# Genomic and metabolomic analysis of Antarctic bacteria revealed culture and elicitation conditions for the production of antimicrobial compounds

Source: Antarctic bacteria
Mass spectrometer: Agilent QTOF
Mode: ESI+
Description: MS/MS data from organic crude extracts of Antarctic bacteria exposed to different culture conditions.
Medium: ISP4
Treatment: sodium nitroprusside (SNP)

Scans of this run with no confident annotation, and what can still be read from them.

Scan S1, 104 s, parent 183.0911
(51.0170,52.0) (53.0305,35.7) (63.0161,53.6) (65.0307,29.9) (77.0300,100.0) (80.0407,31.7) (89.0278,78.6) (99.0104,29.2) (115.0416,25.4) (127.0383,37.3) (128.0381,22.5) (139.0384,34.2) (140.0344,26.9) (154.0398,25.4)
Ion formula C12H11N2+; adduct and structure open. A better scan would help confirm this. Much of the strong signal is not assigned to this ion.

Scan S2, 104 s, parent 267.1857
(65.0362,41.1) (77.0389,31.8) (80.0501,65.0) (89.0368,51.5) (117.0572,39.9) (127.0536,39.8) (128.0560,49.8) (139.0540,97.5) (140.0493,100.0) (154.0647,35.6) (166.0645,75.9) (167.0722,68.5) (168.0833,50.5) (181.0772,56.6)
Probably not a sample metabolite as such: calcium adduct ion, CaC14H29NO+. Confidence 0.55.

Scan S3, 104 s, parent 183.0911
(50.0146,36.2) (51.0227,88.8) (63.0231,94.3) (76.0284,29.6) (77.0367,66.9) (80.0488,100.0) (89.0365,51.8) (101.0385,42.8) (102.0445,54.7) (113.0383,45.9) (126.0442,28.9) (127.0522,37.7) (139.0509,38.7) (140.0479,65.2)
Likely formula C12H10N2 ([M+H]+, ion C12H11N2+). A better scan would help confirm this. Confidence 0.92.
Peak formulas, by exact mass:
  140.0479 = C10H6N+
  127.0522 = C10H7+
  113.0383 = C9H5+
  101.0385 = C8H5+
  80.0488 = C5H6N+
  63.0231 = C5H3+
  51.0227 = C4H3+
Structure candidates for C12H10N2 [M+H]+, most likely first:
  5,10-dihydrophenazine, c1ccc2c(c1)Nc1ccccc1N2: 0.07
  9H-carbazol-3-amine, Nc1ccc2[nH]c3ccccc3c2c1: 0.05
  something else: 0.88

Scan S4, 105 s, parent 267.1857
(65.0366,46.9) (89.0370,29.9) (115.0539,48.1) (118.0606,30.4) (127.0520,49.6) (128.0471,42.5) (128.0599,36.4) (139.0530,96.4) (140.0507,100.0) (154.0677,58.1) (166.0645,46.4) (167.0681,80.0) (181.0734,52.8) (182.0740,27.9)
Probably not a sample metabolite as such: calcium adduct ion, CaC14H29NO+. Confidence 0.55.

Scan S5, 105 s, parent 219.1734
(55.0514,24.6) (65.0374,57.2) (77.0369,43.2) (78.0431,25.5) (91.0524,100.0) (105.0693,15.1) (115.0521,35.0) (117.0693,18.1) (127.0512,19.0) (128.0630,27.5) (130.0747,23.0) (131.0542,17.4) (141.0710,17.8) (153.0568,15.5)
Likely formula C15H22O ([M+H]+, ion C15H23O+). A better scan would help confirm this. Confidence 0.71.
Peak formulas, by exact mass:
  117.0693 = C9H9+
  105.0693 = C8H9+
  91.0524 = C7H7+
  77.0369 = C6H5+
  65.0374 = C5H5+

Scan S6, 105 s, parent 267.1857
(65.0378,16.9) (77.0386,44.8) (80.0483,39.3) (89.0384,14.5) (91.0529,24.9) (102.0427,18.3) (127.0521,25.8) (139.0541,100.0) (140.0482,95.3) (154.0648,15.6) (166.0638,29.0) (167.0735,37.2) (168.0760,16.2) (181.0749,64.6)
Probably not a sample metabolite as such: calcium adduct ion, CaC14H29NO+. Confidence 0.55.

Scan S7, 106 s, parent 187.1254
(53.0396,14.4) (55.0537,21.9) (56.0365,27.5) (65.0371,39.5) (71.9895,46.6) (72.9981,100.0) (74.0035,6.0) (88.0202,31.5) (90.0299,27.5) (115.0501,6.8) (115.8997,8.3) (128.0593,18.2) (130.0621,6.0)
Likely formula C9H18N2S ([M+H]+, ion C9H19N2S+). Confidence 0.86.
Peak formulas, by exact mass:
  88.0202 = C3H6NS+
  71.9895 = C2H2NS+
  65.0371 = C5H5+
  55.0537 = C4H7+
  53.0396 = C4H5+

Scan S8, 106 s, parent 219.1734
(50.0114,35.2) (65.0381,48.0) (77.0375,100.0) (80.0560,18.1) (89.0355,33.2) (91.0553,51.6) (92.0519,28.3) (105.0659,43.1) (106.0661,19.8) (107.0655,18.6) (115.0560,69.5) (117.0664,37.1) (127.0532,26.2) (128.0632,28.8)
Ion formula C15H23O+; adduct and structure open. A better scan would help confirm this. Much of the strong signal is not assigned to this ion.

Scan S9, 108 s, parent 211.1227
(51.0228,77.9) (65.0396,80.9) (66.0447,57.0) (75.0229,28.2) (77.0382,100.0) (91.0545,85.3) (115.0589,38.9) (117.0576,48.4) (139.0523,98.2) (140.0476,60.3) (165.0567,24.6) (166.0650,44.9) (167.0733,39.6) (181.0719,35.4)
Likely formula C14H14N2 ([M+H]+, ion C14H15N2+). Confidence 0.86.
Peak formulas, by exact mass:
  166.0650 = C12H8N+
  140.0476 = C10H6N+
  139.0523 = C11H7+
  91.0545 = C7H7+
  77.0382 = C6H5+
  65.0396 = C5H5+
  51.0228 = C4H3+
Structure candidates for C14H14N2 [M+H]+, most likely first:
  N,N-diphenylaziridin-1-amine, c1ccc(N(c2ccccc2)N2CC2)cc1: 0.07
  2-ethenyl-1,1-diphenylhydrazine, C=CNN(c1ccccc1)c1ccccc1: 0.05
  something else: 0.88

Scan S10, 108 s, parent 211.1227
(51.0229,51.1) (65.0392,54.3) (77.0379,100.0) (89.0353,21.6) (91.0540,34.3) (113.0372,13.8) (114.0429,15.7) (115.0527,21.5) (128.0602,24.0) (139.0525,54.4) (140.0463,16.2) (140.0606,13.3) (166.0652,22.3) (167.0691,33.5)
Likely formula C14H14N2 ([M+H]+, ion C14H15N2+). Confidence 0.87.
Peak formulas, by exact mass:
  166.0652 = C12H8N+
  139.0525 = C11H7+
  115.0527 = C9H7+
  113.0372 = C9H5+
  91.0540 = C7H7+
  77.0379 = C6H5+
  65.0392 = C5H5+
  51.0229 = C4H3+
Structure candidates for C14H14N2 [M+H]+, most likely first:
  N,N-diphenylaziridin-1-amine, c1ccc(N(c2ccccc2)N2CC2)cc1: 0.07
  2-ethenyl-1,1-diphenylhydrazine, C=CNN(c1ccccc1)c1ccccc1: 0.05
  something else: 0.88

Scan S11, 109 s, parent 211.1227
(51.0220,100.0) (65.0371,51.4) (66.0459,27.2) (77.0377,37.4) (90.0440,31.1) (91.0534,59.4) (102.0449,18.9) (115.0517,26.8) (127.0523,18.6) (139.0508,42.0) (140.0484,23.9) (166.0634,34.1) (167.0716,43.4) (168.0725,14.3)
Likely formula C14H14N2 ([M+H]+, ion C14H15N2+). Confidence 0.88.
Peak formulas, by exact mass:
  166.0634 = C12H8N+
  140.0484 = C10H6N+
  127.0523 = C10H7+
  91.0534 = C7H7+
  77.0377 = C6H5+
  65.0371 = C5H5+
  51.0220 = C4H3+
Structure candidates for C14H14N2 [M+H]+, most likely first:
  N,N-diphenylaziridin-1-amine, c1ccc(N(c2ccccc2)N2CC2)cc1: 0.07
  2-ethenyl-1,1-diphenylhydrazine, C=CNN(c1ccccc1)c1ccccc1: 0.05
  something else: 0.88

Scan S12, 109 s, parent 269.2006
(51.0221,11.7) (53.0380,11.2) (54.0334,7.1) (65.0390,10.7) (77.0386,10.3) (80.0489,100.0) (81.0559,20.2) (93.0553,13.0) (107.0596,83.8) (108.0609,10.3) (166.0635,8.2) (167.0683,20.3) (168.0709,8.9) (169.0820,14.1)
Likely 6PPD, CC(C)CC(C)Nc1ccc(Nc2ccccc2)cc1 (C18H24N2, [M+H]+). Class: Organonitrogen compounds. Confidence 0.87.
Peak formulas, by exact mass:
  107.0596 = C6H7N2+
  80.0489 = C5H6N+
  77.0386 = C6H5+ phenyl
  65.0390 = C5H5+
  54.0334 = C3H4N+
  53.0380 = C4H5+
  51.0221 = C4H3+
Structure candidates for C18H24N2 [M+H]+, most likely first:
  6PPD, CC(C)CC(C)Nc1ccc(Nc2ccccc2)cc1: 0.87
  4-N-hexan-2-yl-1-N-phenylbenzene-1,4-diamine, CCCCC(C)Nc1ccc(Nc2ccccc2)cc1: 0.04
  something else: 0.09

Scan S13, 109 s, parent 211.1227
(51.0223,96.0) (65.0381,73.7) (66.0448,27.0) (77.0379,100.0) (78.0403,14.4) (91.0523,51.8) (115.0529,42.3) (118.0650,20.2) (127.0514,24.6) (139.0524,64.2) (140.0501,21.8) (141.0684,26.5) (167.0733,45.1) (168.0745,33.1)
Likely formula C14H14N2 ([M+H]+, ion C14H15N2+). Confidence 0.88.
Peak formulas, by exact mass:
  141.0684 = C11H9+
  140.0501 = C10H6N+
  139.0524 = C11H7+
  118.0650 = C8H8N+
  115.0529 = C9H7+
  91.0523 = C7H7+
  77.0379 = C6H5+
  65.0381 = C5H5+
  51.0223 = C4H3+
Structure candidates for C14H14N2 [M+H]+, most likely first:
  N,N-diphenylaziridin-1-amine, c1ccc(N(c2ccccc2)N2CC2)cc1: 0.07
  2-ethenyl-1,1-diphenylhydrazine, C=CNN(c1ccccc1)c1ccccc1: 0.05
  something else: 0.88

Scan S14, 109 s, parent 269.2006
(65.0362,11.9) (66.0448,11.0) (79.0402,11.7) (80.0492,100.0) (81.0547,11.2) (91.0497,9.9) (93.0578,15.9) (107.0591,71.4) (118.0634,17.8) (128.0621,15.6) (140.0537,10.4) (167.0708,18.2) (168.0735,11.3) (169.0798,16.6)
Likely 6PPD, CC(C)CC(C)Nc1ccc(Nc2ccccc2)cc1 (C18H24N2, [M+H]+). Class: Organonitrogen compounds. Confidence 0.86.
Peak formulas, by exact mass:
  118.0634 = C8H8N+
  107.0591 = C6H7N2+
  80.0492 = C5H6N+
Structure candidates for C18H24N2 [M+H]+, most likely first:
  6PPD, CC(C)CC(C)Nc1ccc(Nc2ccccc2)cc1: 0.86
  4-N-hexan-2-yl-1-N-phenylbenzene-1,4-diamine, CCCCC(C)Nc1ccc(Nc2ccccc2)cc1: 0.04
  something else: 0.10

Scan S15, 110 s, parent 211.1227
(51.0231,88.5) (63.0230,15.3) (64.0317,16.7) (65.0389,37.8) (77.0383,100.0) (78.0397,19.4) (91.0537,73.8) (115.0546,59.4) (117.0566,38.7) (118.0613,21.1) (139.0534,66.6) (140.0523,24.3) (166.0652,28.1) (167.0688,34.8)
Likely formula C14H14N2 ([M+H]+, ion C14H15N2+). Confidence 0.89.
Peak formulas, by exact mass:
  166.0652 = C12H8N+
  139.0534 = C11H7+
  115.0546 = C9H7+
  91.0537 = C7H7+
  77.0383 = C6H5+
  65.0389 = C5H5+
  63.0230 = C5H3+
  51.0231 = C4H3+
Structure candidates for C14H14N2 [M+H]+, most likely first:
  N,N-diphenylaziridin-1-amine, c1ccc(N(c2ccccc2)N2CC2)cc1: 0.07
  2-ethenyl-1,1-diphenylhydrazine, C=CNN(c1ccccc1)c1ccccc1: 0.05
  something else: 0.88

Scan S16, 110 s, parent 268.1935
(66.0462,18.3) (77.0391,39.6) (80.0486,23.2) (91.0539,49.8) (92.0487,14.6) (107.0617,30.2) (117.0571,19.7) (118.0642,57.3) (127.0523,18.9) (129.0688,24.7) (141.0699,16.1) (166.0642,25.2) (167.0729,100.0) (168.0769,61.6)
Small ions: 77.0391 C6H5+.

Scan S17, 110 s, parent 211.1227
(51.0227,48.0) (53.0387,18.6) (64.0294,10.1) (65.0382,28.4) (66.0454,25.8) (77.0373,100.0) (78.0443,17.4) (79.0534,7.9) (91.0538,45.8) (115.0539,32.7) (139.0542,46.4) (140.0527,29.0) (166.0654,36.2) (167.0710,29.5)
Likely formula C14H14N2 ([M+H]+, ion C14H15N2+). Confidence 0.88.
Peak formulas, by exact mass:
  166.0654 = C12H8N+
  139.0542 = C11H7+
  115.0539 = C9H7+
  91.0538 = C7H7+
  79.0534 = C6H7+
  77.0373 = C6H5+
  65.0382 = C5H5+
  53.0387 = C4H5+
  51.0227 = C4H3+
Structure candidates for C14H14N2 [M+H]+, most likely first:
  N,N-diphenylaziridin-1-amine, c1ccc(N(c2ccccc2)N2CC2)cc1: 0.07
  2-ethenyl-1,1-diphenylhydrazine, C=CNN(c1ccccc1)c1ccccc1: 0.05
  something else: 0.88

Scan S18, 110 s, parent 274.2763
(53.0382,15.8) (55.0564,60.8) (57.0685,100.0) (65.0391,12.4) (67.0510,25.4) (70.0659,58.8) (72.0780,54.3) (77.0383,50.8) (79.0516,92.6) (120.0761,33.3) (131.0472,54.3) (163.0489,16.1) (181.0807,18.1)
Small ions: 70.0659 C4H8N+, 65.0391 C5H5+, 57.0685 C4H9+.

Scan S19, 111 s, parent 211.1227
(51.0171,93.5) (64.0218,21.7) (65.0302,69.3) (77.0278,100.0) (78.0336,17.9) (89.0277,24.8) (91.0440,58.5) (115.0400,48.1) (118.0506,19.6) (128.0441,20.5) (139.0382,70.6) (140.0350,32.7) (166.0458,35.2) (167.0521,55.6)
Best ion formula, uncertain: C14H15N2+. A better scan would help confirm this. Much of the strong signal is not assigned to this ion.

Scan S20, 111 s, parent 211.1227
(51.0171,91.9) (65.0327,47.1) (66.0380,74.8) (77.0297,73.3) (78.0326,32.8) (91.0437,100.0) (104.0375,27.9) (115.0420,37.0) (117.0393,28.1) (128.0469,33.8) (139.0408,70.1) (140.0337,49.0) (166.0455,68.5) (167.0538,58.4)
Best ion formula, uncertain: C14H15N2+. A better scan would help confirm this. Much of the strong signal is not assigned to this ion.

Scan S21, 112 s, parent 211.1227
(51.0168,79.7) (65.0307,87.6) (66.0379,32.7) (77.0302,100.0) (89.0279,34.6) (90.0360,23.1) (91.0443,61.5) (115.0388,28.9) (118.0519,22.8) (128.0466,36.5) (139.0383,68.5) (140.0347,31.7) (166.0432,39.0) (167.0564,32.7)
Best ion formula, uncertain: C14H15N2+. A better scan would help confirm this. Much of the strong signal is not assigned to this ion.

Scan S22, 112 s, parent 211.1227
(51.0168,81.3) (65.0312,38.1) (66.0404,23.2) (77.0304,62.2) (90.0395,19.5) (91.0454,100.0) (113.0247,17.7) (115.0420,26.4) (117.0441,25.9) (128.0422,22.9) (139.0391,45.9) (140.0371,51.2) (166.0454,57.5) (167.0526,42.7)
Best ion formula, uncertain: C14H15N2+. A better scan would help confirm this. Much of the strong signal is not assigned to this ion.

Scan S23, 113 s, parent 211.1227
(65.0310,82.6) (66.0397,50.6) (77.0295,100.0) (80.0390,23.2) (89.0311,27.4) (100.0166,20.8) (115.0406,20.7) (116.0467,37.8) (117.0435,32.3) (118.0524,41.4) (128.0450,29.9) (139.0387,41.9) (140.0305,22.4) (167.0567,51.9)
Best ion formula, uncertain: C14H15N2+. A better scan would help confirm this. Much of the strong signal is not assigned to this ion.

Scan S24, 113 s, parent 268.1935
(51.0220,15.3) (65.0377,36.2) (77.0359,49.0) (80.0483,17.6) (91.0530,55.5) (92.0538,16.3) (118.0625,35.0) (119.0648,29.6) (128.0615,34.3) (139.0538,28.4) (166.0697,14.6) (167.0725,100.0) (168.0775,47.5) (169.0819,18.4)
No confident match or formula.

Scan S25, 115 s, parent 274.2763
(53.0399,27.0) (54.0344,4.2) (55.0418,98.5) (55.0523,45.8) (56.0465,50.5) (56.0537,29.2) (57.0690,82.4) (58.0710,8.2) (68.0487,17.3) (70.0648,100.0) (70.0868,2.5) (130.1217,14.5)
Likely Lauryldiethanolamine, CCCCCCCCCCCCN(CCO)CCO or a close isomer (C16H35NO2, [M+H]+). Class: Organonitrogen compounds. Confidence 0.82.
Peak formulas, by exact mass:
  130.1217 = C7H16NO+
  70.0648 = C4H8N+
  68.0487 = C4H6N+
  57.0690 = C4H9+
  54.0344 = C3H4N+
  53.0399 = C4H5+
Structure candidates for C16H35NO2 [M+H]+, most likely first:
  Lauryldiethanolamine, CCCCCCCCCCCCN(CCO)CCO: 0.82
  something else: 0.18

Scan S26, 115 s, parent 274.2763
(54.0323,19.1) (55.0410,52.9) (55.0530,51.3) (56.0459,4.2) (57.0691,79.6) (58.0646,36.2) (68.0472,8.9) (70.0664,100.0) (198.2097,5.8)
Likely Lauryldiethanolamine, CCCCCCCCCCCCN(CCO)CCO or a close isomer (C16H35NO2, [M+H]+). Class: Organonitrogen compounds. Confidence 0.83.
Peak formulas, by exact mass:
  70.0664 = C4H8N+
  58.0646 = C3H8N+
  57.0691 = C4H9+
  55.0530 = C4H7+
  54.0323 = C3H4N+
Structure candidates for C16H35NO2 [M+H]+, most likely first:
  Lauryldiethanolamine, CCCCCCCCCCCCN(CCO)CCO: 0.83
  something else: 0.17

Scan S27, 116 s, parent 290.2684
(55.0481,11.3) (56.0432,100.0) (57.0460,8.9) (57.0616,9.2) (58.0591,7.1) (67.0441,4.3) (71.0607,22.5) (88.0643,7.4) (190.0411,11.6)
Best ion formula, uncertain: C16H36NO3+. A better scan would help confirm this. Much of the strong signal is not assigned to this ion.

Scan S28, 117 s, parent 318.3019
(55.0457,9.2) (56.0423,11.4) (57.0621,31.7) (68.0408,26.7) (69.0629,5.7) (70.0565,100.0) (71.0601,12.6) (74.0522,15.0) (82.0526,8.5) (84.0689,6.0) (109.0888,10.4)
Best ion formula, uncertain: C18H40NO3+. A better scan would help confirm this. Much of the strong signal is not assigned to this ion.

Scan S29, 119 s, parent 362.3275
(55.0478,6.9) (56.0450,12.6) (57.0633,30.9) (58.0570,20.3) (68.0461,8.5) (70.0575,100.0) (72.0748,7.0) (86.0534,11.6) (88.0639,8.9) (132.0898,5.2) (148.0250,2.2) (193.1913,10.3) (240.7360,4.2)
Best ion formula, uncertain: C20H44NO4+. A better scan would help confirm this. Much of the strong signal is not assigned to this ion.
